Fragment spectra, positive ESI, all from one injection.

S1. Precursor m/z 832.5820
184.0744 : 999
832.5817 : 207 "C46H84NNaO8P+ precursor"
651.5342 : 205
649.5153 : 147
773.5074 : 124 "C43H75NaO8P+ (C3H9N lost)"
146.9834 : 122 "C4H4O4P+"
207.9986 : 109
650.5171 : 98
652.5397 : 83
627.5328 : 62
774.5237 : 59
653.5498 : 42
775.5202 : 38
745.4742 : 31
Assignment: Best ion formula, uncertain: C46H84NNaO8P+. Likely class: Glycerophospholipids. Retention time: 9.2 min.

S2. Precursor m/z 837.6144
184.0742 : 999
655.5660 : 342
651.5362 : 309
653.5494 : 281
654.5554 : 130
652.5381 : 125
207.9989 : 106 "C5H7NO6P+"
656.5659 : 87
341.3069 : 74
834.5922 : 61
185.0778 : 60
835.6110 : 39
146.9843 : 38
Assignment: Best ion formula, uncertain: C47H86N2O8P+. Retention time: 9.6 min.

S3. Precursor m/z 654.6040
283.2646 : 999 "C18H35O2+"
654.6052 : 608 "C40H80NO5+ precursor"
311.2939 : 595 "C20H39O2+"
297.2807 : 497 "C19H37O2+"
269.2483 : 274 "C17H33O2+"
284.2720 : 177
298.2806 : 139
309.2784 : 114 "C20H37O2+"
312.2980 : 107
652.5828 : 94
295.2600 : 81
255.2328 : 73 "C16H31O2+"
270.2514 : 72
Assignment: Best ion formula, uncertain: C40H80NO5+. Retention time: 9.2 min.

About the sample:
Instrument: impact
This injection: run type: blank; method: C18 reversed-phase UHPLC, positive mode, Bruker maXis Impact
Tags: GNPS, Metabolomics
